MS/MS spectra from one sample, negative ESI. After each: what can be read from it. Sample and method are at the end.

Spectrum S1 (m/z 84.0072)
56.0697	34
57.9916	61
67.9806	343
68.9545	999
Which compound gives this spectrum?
Reads as inorganic or metal-containing ion. (p = 0.65). Retention time: 12.6 min. CE 30.

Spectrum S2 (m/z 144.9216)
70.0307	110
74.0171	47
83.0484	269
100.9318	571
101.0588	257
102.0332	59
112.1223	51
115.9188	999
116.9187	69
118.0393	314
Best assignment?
Reads as inorganic or metal-containing ion. (p = 0.80). Retention time: 12.6 min. CE 30.

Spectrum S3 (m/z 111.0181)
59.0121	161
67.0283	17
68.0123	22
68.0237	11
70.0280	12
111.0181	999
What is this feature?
Losses from the precursor: HNCO to 68.0123, CO2 to 67.0283. No formula scored well. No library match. Retention time: 12.6 min. CE 30.

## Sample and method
Source: Homo sapiens
Time: 72 h pyruvate deprivation
Method: negative mode, HSS T3 reversed phase
Strain: RKO
Treatment: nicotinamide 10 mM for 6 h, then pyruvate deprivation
Genotype: SIRT3 knockdown (shSIRT3)
Material: colorectal cancer cells
Dataset: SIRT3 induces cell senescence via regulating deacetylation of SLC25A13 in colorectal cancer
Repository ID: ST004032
